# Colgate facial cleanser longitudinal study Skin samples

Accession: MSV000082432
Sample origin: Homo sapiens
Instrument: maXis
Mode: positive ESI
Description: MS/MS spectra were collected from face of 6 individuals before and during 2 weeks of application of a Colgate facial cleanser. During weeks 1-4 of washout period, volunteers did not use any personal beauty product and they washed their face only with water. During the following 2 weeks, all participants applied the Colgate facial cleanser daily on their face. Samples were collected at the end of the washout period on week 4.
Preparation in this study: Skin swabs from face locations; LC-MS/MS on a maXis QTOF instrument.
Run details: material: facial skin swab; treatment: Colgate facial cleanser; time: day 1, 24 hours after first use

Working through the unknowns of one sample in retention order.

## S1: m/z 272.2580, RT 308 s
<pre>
161.094 / 16
183.181 / 14
187.155 / 14
212.166 / 11
224.242 / 20
225.241 / 14
230.251 / 14
247.159 / 13
254.247 / 100 <C16H32NO+ (loss of H2O)>
255.167 / 9
255.253 / 69
257.002 / 6
266.017 / 4
272.258 / 17 <C16H34NO2+ (precursor)>
</pre>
C16H34NO2+; most likely C16H33NO2 as [M+H]+. No structure assigned. A better scan would help confirm this.

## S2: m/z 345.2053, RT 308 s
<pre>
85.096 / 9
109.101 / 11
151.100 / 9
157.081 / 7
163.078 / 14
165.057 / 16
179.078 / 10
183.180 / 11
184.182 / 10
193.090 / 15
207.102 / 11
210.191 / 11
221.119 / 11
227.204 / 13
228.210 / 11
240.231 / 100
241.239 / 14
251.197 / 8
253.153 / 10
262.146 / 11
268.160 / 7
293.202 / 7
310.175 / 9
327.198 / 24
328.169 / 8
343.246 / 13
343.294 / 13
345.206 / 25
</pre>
Ion formula probably C21H29O4+. Some main peaks are unassigned, so the spectrum may be mixed.

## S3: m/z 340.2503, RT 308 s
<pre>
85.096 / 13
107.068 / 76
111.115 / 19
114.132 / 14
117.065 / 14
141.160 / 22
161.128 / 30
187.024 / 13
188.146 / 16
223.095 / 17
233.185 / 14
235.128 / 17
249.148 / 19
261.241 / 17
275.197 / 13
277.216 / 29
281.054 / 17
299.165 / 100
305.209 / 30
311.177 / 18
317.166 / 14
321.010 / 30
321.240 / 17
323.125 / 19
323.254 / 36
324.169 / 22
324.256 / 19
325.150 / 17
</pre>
Ion formula probably C19H34NO4+. A better scan would help confirm this. Some main peaks are unassigned, so the spectrum may be mixed.

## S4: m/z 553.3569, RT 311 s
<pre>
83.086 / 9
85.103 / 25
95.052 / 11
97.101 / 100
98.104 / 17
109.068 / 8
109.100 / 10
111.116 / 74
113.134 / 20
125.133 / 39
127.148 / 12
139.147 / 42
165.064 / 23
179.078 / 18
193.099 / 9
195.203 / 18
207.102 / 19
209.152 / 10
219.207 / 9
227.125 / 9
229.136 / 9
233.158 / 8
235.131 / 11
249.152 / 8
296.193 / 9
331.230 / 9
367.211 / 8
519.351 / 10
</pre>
Low-mass fragments fit 139.147 C10H19+, 127.148 C9H19+, 125.133 C9H17+, 111.116 C8H15+, 97.101 C7H13+, 83.086 C6H11+. No formula scored well. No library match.

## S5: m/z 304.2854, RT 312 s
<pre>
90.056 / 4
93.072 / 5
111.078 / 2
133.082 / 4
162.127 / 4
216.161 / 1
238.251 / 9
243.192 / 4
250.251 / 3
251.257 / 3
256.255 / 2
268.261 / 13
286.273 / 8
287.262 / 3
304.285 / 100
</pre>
Ion formula probably C17H38NO3+.

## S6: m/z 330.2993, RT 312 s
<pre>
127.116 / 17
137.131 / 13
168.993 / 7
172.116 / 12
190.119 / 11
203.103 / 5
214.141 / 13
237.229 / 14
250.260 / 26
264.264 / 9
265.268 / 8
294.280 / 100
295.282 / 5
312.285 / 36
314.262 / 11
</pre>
Composition C19H40NO3+; not identified further.

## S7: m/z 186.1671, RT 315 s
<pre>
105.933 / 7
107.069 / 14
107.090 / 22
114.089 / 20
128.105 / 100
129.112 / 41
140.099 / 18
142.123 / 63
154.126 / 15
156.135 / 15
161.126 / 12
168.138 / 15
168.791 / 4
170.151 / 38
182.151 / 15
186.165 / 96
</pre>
No formula scored well. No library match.

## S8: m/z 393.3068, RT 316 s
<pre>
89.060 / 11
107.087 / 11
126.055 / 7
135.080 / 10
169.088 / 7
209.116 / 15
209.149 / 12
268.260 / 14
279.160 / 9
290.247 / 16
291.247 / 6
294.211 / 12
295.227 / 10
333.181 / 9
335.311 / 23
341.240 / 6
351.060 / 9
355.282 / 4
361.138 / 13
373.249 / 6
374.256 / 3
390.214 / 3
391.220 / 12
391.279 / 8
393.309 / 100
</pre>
Ion formula probably C21H42N2NaO3+. A better scan would help confirm this.

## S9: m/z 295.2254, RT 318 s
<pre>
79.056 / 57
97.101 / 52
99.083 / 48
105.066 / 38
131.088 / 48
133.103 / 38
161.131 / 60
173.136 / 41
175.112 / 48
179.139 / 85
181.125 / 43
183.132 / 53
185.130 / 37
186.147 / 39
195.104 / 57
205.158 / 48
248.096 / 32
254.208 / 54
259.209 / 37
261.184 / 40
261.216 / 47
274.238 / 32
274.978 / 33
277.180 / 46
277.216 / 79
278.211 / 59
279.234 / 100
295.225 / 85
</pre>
Composition C18H31O3+; not identified further. Some main peaks are unassigned, so the spectrum may be mixed.

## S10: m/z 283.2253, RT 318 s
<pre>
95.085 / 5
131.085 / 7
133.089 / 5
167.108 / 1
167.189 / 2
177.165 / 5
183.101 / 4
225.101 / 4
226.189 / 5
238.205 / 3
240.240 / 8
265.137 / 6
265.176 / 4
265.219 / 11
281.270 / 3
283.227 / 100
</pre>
Ion formula probably C17H31O3+. The call may need more than this one scan.

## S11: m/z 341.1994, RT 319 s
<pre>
85.101 / 2
89.060 / 4 <C4H9O2+>
107.071 / 100 <C4H11O3+>
108.075 / 6
163.076 / 1
187.028 / 20 <C4H11O6S+ (loss of C11H22)>
188.032 / 1
205.035 / 1
240.232 / 2
261.243 / 19 <C15H33O3+ (loss of SO3)>
262.245 / 4
341.202 / 2 <C15H33O6S+ (precursor)>
</pre>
Tentatively 2-(2-undecoxyethoxy)ethyl hydrogen sulfate, CCCCCCCCCCCOCCOCCOS(=O)(=O)O or a related isomer (C15H32O6S, [M+H]+).
Candidates for C15H32O6S [M+H]+, with the chance of each: 2-(2-undecoxyethoxy)ethyl hydrogen sulfate, CCCCCCCCCCCOCCOCCOS(=O)(=O)O (0.59) | not listed (0.41)

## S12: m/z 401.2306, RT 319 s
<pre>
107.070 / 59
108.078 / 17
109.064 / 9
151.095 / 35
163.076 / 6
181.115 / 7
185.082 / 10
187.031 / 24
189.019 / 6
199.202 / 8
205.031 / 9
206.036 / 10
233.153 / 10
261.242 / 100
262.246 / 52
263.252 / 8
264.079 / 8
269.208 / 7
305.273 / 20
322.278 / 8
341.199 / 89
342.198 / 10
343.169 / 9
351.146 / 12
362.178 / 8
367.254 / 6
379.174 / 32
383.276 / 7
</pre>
Ion formula probably C24H33O5+. A better scan would help confirm this. Some main peaks are unassigned, so the spectrum may be mixed.

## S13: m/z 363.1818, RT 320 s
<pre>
83.088 / 4
85.102 / 5 <C6H13+>
99.117 / 4 <C7H15+>
114.138 / 6
125.128 / 9
127.144 / 4
139.151 / 9
141.165 / 7
155.180 / 4 <C11H23+>
179.075 / 12
193.094 / 8
207.105 / 9 <C9H19O3S+ (loss of C6H13NaO3)>
219.175 / 4
220.176 / 5
221.122 / 12
225.096 / 4
235.142 / 8
236.148 / 7
249.159 / 9
264.172 / 4
283.223 / 100 <C15H32NaO3+ (loss of SO3)>
284.226 / 28
301.176 / 4
305.215 / 16
305.267 / 4
306.218 / 7
319.192 / 4
363.181 / 12 <C15H32NaO6S+ (precursor)>
</pre>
C15H32NaO6S+; most likely C15H32O6S as [M+Na]+. No structure assigned. A better scan would help confirm this.
Candidates for C15H32O6S [M+Na]+, with the chance of each: 2-(2-undecoxyethoxy)ethyl hydrogen sulfate, CCCCCCCCCCCOCCOCCOS(=O)(=O)O (0.18) | (3-dodecoxy-2-hydroxypropyl) hydrogen sulfate, CCCCCCCCCCCCOCC(O)COS(=O)(=O)O (0.09) | (2-dodecoxy-3-hydroxypropyl) hydrogen sulfate, CCCCCCCCCCCCOC(CO)COS(=O)(=O)O (0.03) | not listed (0.70)

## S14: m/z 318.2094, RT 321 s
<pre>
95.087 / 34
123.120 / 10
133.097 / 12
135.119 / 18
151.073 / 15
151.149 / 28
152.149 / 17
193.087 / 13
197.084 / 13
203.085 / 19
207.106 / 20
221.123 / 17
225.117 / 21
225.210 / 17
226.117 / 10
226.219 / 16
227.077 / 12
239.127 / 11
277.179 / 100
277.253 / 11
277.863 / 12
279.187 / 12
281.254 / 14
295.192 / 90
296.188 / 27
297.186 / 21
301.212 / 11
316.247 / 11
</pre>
Ion formula probably C16H32NO3S+. A better scan would help confirm this. Some main peaks are unassigned, so the spectrum may be mixed.

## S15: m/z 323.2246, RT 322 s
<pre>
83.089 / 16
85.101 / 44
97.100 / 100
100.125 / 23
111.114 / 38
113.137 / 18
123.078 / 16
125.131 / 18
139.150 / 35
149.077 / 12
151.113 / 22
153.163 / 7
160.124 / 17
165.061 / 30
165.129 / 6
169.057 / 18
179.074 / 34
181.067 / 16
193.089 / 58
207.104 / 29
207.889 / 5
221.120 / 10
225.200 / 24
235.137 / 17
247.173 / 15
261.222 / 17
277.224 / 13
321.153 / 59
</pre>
Low-mass fragments fit 153.163 C11H21+, 97.100 C7H13+, 85.101 C6H13+. No formula scored well. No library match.

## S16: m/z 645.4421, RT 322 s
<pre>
95.085 / 10 <C7H11+>
97.099 / 15
98.105 / 10
111.115 / 16 <C8H15+>
125.135 / 14
127.152 / 12
161.100 / 13 <C8H17OS+>
167.050 / 11
179.075 / 25
193.088 / 10 <C8H17O3S+>
197.088 / 12
205.088 / 11 <C9H17O3S+>
207.104 / 45 <C9H19O3S+>
221.121 / 19 <C10H21O3S+>
225.115 / 20 <C9H21O4S+>
235.138 / 41
236.137 / 18
249.160 / 18
251.146 / 17 <C15H23OS+>
263.170 / 13
305.213 / 100
306.216 / 9
307.208 / 9
323.226 / 25 <C16H35O4S+>
324.227 / 9
367.187 / 49
368.192 / 11
643.417 / 9
</pre>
Composition C32H69O8S2+; not identified further. A better scan would help confirm this.

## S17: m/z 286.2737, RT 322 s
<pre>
93.072 / 2
95.071 / 1
97.066 / 3
107.087 / 3
188.083 / 2
191.176 / 2
197.188 / 5 <C13H25O+ (loss of C4H11NO)>
203.183 / 1
228.835 / 2
233.226 / 3
238.258 / 3
240.231 / 5 <C15H30NO+ (loss of C2H6O)>
244.238 / 2
248.242 / 2
250.254 / 8 <C17H32N+ (loss of 2 H2O)>
251.238 / 2
264.098 / 2
267.008 / 1
267.125 / 2
268.263 / 100 <C17H34NO+ (loss of H2O)>
269.267 / 20
286.271 / 12 <C17H36NO2+ (precursor)>
</pre>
Composition C17H36NO2+; not identified further. A better scan would help confirm this.

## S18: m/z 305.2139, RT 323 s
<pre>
83.086 / 57 <C6H11+>
85.102 / 57 <C6H13+>
89.060 / 22
97.102 / 100 <C7H13+>
99.117 / 29 <C7H15+>
111.115 / 67
121.099 / 12
125.133 / 54 <C9H17+ (loss of C7H16O3S)>
126.134 / 19
127.147 / 49 <C9H19+ (loss of C7H14O3S)>
128.914 / 14
151.041 / 18 <C5H11O3S+ (loss of C11H22)>
153.162 / 42 <C11H21+ (loss of C5H12O3S)>
165.059 / 44 <C6H13O3S+ (loss of C10H20)>
167.171 / 22
179.074 / 41 <C7H15O3S+ (loss of C9H18)>
193.077 / 16
197.085 / 15
209.108 / 23
211.105 / 14
217.165 / 16
221.124 / 31
243.209 / 17
249.156 / 29
254.150 / 11
261.077 / 16
278.227 / 14
288.188 / 18
</pre>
Ion formula probably C16H33O3S+. A better scan would help confirm this.

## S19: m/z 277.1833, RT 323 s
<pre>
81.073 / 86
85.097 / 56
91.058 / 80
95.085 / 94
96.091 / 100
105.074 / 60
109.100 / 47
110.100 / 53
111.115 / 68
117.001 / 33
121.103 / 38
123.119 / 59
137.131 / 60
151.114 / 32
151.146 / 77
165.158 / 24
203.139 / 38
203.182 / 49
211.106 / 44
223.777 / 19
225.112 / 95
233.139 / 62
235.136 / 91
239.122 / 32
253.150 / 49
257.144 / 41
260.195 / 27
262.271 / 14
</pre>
Mass differences fit C3H6 to 235.136, C2H2O3 to 203.182. No formula scored well. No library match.
